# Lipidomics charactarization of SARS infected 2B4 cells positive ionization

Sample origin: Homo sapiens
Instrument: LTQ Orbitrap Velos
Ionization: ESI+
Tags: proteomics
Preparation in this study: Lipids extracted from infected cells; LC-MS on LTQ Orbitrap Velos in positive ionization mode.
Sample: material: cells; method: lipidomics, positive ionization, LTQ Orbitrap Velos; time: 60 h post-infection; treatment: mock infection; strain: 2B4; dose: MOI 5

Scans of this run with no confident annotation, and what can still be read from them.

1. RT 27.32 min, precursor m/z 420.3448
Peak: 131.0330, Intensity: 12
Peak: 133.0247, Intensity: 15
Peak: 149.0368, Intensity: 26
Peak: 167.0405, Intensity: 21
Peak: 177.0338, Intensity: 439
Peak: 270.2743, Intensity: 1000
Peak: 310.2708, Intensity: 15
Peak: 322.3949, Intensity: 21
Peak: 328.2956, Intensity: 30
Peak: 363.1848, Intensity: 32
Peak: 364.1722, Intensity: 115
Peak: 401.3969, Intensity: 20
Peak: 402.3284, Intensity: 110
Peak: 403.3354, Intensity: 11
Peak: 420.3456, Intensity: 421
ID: Best ion formula, uncertain: C26H46NO3+. This scan alone may not settle the call. Much of the strong signal is not assigned to this ion.

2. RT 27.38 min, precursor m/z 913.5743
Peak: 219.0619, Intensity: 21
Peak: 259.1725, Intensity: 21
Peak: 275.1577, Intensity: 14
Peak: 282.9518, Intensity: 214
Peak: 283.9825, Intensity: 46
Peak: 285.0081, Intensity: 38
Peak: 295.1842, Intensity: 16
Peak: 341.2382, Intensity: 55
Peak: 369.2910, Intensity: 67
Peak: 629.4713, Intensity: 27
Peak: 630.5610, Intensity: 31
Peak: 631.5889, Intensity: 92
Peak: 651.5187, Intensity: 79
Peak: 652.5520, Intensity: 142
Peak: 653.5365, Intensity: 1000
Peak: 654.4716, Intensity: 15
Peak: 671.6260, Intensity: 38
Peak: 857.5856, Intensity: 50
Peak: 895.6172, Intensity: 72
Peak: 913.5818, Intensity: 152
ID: Best ion formula, uncertain: C47H87NaO13P+. Confidence 0.70.

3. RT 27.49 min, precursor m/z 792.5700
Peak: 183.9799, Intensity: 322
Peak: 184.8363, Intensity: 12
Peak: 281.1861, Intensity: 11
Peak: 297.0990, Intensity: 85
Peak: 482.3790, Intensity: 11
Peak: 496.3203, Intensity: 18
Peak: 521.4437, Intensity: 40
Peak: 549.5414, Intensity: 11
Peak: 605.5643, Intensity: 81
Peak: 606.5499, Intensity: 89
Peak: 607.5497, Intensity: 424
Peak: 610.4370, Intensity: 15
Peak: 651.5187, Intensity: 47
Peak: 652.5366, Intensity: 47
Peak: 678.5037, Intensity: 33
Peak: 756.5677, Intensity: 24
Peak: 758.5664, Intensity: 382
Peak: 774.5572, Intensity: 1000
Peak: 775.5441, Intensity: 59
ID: Likely the lipid PS 36:0 (C42H82NO10P, [M+H]+). This scan alone may not settle the call. Confidence 0.86.
Fragment ions: 651.5187 C39H71O7+; 774.5572 C42H81NO9P+; 775.5441 C42H80O10P+

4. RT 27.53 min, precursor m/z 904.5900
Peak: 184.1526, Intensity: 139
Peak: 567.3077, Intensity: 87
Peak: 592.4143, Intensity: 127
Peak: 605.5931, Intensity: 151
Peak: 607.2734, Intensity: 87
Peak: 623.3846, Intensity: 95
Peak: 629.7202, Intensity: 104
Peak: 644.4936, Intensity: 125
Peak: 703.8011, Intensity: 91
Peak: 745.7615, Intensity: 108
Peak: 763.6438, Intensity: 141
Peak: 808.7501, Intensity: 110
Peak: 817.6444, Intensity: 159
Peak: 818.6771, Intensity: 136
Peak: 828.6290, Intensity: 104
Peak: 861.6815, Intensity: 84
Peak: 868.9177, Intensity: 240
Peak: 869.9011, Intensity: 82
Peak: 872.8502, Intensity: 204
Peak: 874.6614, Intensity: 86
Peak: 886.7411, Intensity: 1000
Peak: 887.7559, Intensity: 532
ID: Best ion formula, uncertain: C47H87NO13P+. This scan alone may not settle the call. Much of the strong signal is not assigned to this ion.

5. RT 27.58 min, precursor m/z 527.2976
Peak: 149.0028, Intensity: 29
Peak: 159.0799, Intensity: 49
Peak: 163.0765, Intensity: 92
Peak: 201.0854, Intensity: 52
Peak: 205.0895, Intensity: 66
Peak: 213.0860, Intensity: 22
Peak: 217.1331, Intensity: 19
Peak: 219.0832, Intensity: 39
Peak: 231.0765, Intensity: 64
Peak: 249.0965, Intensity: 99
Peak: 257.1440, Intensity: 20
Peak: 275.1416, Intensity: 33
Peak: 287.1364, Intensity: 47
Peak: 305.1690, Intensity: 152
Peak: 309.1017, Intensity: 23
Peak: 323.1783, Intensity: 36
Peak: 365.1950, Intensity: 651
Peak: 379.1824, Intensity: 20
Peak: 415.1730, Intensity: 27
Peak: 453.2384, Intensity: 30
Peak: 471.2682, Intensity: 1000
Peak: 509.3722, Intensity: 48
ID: Best ion formula, uncertain: C31H43O7+. This scan alone may not settle the call. Much of the strong signal is not assigned to this ion.

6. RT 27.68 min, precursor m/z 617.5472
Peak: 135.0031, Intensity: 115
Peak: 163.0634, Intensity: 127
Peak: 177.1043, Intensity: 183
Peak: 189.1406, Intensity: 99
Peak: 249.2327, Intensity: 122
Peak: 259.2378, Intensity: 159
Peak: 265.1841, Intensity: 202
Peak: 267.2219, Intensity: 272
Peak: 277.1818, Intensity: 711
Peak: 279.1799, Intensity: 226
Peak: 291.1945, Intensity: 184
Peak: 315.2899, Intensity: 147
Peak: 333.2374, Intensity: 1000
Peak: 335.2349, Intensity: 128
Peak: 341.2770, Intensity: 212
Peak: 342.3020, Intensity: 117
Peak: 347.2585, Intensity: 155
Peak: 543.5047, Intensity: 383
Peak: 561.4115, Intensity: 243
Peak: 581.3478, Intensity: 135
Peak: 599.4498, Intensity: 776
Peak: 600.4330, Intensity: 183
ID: Composition C40H73O4+; not identified further. This scan alone may not settle the call.

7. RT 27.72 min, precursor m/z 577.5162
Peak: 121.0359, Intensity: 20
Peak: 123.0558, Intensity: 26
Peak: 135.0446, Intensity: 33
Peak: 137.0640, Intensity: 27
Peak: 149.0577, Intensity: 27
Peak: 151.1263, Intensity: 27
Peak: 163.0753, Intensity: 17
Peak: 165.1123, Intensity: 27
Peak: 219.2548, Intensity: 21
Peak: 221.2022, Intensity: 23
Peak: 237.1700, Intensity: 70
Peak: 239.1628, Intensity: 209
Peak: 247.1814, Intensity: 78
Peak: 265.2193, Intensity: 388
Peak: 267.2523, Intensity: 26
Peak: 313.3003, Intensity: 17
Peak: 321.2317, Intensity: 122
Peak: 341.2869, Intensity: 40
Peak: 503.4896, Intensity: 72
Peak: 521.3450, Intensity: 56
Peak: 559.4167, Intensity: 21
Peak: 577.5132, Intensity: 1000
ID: Best ion formula, uncertain: C37H69O4+. This scan alone may not settle the call.

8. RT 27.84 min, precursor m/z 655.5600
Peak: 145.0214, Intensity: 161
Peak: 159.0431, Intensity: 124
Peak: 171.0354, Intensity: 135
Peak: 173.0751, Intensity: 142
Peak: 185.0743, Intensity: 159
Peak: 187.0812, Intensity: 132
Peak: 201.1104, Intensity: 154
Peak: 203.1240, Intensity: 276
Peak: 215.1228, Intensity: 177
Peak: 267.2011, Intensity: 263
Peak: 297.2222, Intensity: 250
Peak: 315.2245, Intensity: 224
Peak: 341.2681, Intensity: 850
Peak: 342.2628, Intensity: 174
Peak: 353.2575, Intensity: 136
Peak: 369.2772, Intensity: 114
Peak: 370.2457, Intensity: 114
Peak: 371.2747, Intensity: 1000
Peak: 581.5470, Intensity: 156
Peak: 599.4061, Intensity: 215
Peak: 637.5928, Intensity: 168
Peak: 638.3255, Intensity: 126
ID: Best ion formula, uncertain: C43H75O4+. This scan alone may not settle the call. Much of the strong signal is not assigned to this ion.

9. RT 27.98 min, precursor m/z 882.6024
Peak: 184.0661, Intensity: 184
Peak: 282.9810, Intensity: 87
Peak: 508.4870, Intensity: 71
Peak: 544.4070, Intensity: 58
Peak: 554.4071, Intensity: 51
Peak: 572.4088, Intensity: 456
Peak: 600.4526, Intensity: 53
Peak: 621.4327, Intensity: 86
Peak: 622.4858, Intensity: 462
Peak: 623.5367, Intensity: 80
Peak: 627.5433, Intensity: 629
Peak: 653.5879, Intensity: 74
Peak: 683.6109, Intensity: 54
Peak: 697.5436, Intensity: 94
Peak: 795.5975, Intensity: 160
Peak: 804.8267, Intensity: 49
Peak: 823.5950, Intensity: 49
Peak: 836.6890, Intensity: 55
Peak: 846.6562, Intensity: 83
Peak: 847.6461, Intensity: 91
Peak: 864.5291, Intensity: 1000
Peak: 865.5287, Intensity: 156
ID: Best ion formula, uncertain: C45H89NO13P+. This ion alone may not settle the call.

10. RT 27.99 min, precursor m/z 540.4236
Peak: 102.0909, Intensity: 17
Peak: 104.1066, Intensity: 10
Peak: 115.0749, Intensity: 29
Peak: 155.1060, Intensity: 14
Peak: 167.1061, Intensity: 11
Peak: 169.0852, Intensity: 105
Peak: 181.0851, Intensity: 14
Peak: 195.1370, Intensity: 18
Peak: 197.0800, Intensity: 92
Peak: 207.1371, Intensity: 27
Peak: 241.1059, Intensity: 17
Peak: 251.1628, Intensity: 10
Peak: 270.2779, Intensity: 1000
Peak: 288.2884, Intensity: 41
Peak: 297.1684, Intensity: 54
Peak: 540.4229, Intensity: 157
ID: Best ion formula, uncertain: C31H58NO6+. This scan alone may not settle the call. Confidence 0.81.
Fragment ions: 169.0852 C9H13O3+; 197.0800 C10H13O4+; 270.2779 C17H36NO+; 288.2884 C17H38NO2+; 297.1684 C16H25O5+; 540.4229 C31H58NO6+ precursor

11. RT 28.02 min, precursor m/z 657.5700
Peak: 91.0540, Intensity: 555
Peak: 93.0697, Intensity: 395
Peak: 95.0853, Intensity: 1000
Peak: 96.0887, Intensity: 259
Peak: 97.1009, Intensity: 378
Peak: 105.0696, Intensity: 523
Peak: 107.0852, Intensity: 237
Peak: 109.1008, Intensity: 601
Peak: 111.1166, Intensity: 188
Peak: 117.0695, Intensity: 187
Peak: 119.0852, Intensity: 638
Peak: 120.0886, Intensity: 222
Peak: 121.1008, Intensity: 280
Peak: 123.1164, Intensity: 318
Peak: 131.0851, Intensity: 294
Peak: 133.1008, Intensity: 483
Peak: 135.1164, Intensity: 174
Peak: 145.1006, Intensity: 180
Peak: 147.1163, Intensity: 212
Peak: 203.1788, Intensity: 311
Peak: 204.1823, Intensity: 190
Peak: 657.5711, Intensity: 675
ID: Low-mass fragments fit 147.1163 C11H15+, 145.1006 C11H13+, 135.1164 C10H15+, 133.1008 C10H13+, 131.0851 C10H11+, 123.1164 C9H15+, 121.1008 C9H13+, 119.0852 C9H11+, 117.0695 C9H9+, 111.1166 C8H15+, 109.1008 C8H13+, 107.0852 C8H11+, 105.0696 C8H9+, 97.1009 C7H13+, 95.0853 C7H11+, 93.0697 C7H9+, 91.0540 C7H7+. No formula scored well. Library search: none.

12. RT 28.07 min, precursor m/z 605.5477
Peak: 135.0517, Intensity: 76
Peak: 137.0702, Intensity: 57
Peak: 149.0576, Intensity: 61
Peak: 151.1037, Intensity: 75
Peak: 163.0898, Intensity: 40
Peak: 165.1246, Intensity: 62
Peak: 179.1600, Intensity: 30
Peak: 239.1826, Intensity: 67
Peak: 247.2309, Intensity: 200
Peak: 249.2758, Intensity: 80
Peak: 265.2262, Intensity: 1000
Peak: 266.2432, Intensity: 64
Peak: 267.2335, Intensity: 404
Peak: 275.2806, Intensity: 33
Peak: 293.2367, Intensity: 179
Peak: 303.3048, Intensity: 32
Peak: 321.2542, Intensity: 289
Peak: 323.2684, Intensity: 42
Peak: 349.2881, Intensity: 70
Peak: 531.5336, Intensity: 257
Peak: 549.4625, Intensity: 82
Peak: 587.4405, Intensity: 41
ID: Best ion formula, uncertain: C39H73O4+. This scan alone may not settle the call.

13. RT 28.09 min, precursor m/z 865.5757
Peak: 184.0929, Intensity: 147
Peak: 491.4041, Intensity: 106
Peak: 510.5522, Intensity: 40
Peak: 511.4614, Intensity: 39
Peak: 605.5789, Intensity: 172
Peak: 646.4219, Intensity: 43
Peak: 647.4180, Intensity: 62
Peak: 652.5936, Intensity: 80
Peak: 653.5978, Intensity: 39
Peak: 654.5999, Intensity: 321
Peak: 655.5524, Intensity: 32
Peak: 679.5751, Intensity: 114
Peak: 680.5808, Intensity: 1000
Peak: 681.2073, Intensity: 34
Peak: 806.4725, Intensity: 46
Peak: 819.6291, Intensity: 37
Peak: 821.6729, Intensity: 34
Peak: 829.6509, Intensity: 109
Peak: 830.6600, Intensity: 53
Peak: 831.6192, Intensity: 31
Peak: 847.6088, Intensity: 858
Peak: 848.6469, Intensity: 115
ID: Best ion formula, uncertain: C45H86O13P+. This ion alone may not settle the call.

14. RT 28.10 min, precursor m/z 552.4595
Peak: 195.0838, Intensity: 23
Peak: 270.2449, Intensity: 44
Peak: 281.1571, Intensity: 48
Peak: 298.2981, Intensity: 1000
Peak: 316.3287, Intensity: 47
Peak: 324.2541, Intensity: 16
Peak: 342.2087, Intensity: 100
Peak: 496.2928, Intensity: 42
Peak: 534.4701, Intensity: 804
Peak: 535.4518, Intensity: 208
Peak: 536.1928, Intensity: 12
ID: Best ion formula, uncertain: C33H62NO5+. This scan alone may not settle the call. Much of the strong signal is not assigned to this ion.

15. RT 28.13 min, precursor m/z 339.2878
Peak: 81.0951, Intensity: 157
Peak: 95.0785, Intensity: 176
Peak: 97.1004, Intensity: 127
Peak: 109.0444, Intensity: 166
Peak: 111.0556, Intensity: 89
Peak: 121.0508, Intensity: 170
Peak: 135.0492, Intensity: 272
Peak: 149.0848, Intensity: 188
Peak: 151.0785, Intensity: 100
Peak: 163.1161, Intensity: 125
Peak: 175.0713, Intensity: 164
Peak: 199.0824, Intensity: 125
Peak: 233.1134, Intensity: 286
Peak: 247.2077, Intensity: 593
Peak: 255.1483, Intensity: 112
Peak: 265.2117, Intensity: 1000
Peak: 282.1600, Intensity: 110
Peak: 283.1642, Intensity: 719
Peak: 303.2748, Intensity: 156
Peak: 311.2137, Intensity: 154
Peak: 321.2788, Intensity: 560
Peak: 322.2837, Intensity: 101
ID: Best ion formula, uncertain: C21H39O3+. Much of the strong signal is not assigned to this ion.
